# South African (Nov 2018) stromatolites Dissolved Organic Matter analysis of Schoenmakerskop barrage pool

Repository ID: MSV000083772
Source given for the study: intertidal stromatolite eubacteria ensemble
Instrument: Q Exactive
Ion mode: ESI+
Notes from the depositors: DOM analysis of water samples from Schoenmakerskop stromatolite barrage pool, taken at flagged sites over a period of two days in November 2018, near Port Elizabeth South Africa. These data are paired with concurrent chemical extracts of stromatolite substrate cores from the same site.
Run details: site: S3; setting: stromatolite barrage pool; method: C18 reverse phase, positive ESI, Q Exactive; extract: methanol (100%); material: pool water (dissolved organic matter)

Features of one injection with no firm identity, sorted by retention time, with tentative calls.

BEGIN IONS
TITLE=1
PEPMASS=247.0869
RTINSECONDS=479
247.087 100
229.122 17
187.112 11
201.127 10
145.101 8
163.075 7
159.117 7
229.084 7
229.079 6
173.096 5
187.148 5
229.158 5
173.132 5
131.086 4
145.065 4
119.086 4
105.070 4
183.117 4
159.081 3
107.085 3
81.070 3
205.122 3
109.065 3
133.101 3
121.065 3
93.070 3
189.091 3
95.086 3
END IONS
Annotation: Fragments with one fitting formula: 159.117 C12H15+, 145.101 C11H13+, 133.101 C10H13+, 131.086 C10H11+, 121.065 C8H9O+, 119.086 C9H11+, 109.065 C7H9O+, 107.085 C8H11+, 105.070 C8H9+, 95.086 C7H11+, 93.070 C7H9+, 81.070 C6H9+.

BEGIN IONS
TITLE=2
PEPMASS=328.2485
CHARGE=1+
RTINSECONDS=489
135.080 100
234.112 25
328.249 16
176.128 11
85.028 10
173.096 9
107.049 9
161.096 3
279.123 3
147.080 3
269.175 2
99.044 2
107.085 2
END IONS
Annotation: Ion formula C18H34NO4+; adduct and structure open. This scan alone may not settle the call.
Peak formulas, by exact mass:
  328.249 C18H34NO4+ precursor
  176.128 C8H18NO3+
  173.096 C12H13O+
  135.080 C9H11O+
  107.049 C7H7O+
  85.028 C4H5O2+

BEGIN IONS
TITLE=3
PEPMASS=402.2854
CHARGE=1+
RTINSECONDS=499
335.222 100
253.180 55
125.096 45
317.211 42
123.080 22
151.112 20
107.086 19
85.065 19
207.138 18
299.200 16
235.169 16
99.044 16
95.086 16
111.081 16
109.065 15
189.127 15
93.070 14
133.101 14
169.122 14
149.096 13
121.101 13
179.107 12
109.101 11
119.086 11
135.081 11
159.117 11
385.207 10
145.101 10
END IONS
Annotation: Likely formula C21H36O6 ([M+NH4]+, ion C21H40NO6+).
Peak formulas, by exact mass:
  335.222 C20H31O4+
  317.211 C20H29O3+
  299.200 C20H27O2+
  253.180 C15H25O3+
  207.138 C13H19O2+
  189.127 C13H17O+
  179.107 C11H15O2+
  169.122 C10H17O2+
  159.117 C12H15+
  151.112 C10H15O+
  149.096 C10H13O+
  145.101 C11H13+
  135.081 C9H11O+
  133.101 C10H13+
  125.096 C8H13O+
  123.080 C8H11O+
  119.086 C9H11+
  111.081 C7H11O+
  109.101 C8H13+
  109.065 C7H9O+
  107.086 C8H11+
  99.044 C5H7O2+
  95.086 C7H11+
  93.070 C7H9+
  85.065 C5H9O+

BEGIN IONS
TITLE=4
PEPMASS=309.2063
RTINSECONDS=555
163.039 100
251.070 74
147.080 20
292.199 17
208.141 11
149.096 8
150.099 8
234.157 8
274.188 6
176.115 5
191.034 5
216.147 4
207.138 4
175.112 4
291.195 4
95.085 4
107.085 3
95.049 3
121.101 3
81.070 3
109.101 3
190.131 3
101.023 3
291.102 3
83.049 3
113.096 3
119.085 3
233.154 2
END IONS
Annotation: Best ion formula, uncertain: C18H29O4+.
Peak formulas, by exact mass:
  207.138 C13H19O2+
  163.039 C9H7O3+
  149.096 C10H13O+
  147.080 C10H11O+

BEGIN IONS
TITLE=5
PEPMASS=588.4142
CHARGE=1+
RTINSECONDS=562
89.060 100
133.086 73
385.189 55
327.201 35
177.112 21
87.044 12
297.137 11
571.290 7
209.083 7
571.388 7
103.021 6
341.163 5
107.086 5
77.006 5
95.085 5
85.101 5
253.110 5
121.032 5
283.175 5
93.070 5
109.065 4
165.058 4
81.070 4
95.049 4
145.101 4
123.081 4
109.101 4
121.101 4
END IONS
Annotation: Best ion formula, uncertain: C28H62NO9S+.
Peak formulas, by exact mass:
  571.388 C28H59O9S+
  327.201 C14H31O8+
  297.137 C12H25O6S+
  283.175 C12H27O7+
  177.112 C8H17O4+
  165.058 C6H13O3S+
  133.086 C6H13O3+
  121.032 C4H9O2S+
  109.065 C7H9O+
  107.086 C8H11+
  103.021 C4H7OS+
  95.085 C7H11+
  93.070 C7H9+
  89.060 C4H9O2+
  87.044 C4H7O2+
  85.101 C6H13+
  77.006 C2H5OS+

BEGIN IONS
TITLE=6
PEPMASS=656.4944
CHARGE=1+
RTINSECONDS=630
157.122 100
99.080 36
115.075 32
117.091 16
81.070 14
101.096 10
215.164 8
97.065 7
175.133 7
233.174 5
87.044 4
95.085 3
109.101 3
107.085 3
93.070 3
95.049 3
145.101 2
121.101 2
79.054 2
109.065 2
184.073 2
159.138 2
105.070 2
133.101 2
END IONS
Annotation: Likely formula C33H66O11 ([M+NH4]+, ion C33H70NO11+).
Possible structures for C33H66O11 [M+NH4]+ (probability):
  0.15 C=CCOCC(C)OCC(C)OCC(C)OCC(C)OCC(C)OCC(C)OCC(C)OCC(C)OCC(C)OCC(C)O (in silico)
  0.05 C=CCOC(C)COC(C)COC(C)COC(C)COC(C)COC(C)COC(C)COC(C)COC(C)COC(C)CO (in silico)
  0.80 other
Peak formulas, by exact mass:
  233.174 C12H25O4+
  215.164 C12H23O3+
  175.133 C9H19O3+
  157.122 C9H17O2+
  117.091 C6H13O2+
  115.075 C6H11O2+
  101.096 C6H13O+
  99.080 C6H11O+
  97.065 C6H9O+
  81.070 C6H9+

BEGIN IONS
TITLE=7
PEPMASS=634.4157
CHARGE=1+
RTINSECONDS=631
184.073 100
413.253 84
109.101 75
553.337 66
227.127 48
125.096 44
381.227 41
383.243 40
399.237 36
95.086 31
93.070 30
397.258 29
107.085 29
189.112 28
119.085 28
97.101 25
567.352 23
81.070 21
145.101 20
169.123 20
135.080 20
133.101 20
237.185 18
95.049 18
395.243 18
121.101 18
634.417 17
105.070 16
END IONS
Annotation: Fragments with one fitting formula: 169.123 C10H17O2+, 145.101 C11H13+, 135.080 C9H11O+, 133.101 C10H13+, 125.096 C8H13O+, 119.085 C9H11+, 109.101 C8H13+, 107.085 C8H11+, 105.070 C8H9+, 97.101 C7H13+, 95.086 C7H11+, 95.049 C6H7O+, 93.070 C7H9+, 81.070 C6H9+.

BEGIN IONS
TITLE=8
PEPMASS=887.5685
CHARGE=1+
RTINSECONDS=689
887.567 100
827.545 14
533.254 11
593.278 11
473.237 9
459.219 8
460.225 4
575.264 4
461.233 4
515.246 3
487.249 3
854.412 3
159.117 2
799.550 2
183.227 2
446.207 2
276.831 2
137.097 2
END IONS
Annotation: Best ion formula, uncertain: C55H75N4O6+. Class: Tetrapyrroles and derivatives.
Peak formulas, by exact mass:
  887.567 C55H75N4O6+ precursor
  827.545 C53H71N4O4+
  593.278 C37H39NO6+•
  575.264 C35H35N4O4+
  533.254 C33H33N4O3+
  515.246 C35H33NO3+•
  446.207 C26H28N3O4+
  159.117 C12H15+
  137.097 C9H13O+

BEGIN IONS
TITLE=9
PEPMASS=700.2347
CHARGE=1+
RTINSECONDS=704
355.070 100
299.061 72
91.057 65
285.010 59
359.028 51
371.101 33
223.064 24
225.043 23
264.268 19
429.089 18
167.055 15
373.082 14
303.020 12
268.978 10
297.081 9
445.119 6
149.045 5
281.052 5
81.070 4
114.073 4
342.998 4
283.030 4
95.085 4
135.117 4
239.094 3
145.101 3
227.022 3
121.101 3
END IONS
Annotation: Reads as siloxane background ion.

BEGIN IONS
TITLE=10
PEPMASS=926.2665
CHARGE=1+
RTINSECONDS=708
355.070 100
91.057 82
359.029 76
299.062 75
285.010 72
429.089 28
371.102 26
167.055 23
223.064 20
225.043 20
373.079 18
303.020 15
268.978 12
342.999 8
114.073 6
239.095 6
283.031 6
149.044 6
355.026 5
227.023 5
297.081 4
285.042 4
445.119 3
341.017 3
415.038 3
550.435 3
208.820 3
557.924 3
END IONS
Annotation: Reads as siloxane background ion.

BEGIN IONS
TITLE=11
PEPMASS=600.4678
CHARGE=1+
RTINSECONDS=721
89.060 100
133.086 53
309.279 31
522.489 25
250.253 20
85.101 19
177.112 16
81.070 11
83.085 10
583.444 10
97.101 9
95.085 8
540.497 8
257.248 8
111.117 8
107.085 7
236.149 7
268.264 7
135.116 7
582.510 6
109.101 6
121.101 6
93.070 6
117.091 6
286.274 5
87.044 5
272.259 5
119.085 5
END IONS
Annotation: [M+NH4]+ of C30H62O10; probably Polidocanol, CCCCCCCCCCCCOCCOCCOCCOCCOCCOCCOCCOCCOCCO or a near isomer.
Possible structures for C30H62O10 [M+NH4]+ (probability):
  0.77 Polidocanol, CCCCCCCCCCCCOCCOCCOCCOCCOCCOCCOCCOCCOCCO
  0.04 CCCCCCCCCCCCC(O)COCCOCCOCCOCCOCCOCCOCCOCCO
  0.19 other
Peak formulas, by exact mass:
  309.279 C20H37O2+
  286.274 C17H36NO2+
  272.259 C16H34NO2+
  268.264 C17H34NO+
  257.248 C16H33O2+
  250.253 C17H32N+
  236.149 C10H22NO5+
  177.112 C8H17O4+
  135.116 C10H15+
  133.086 C6H13O3+
  119.085 C9H11+
  117.091 C6H13O2+
  111.117 C8H15+
  109.101 C8H13+
  107.085 C8H11+
  97.101 C7H13+
  95.085 C7H11+
  93.070 C7H9+
  89.060 C4H9O2+
  87.044 C4H7O2+
  85.101 C6H13+
  83.085 C6H11+
  81.070 C6H9+
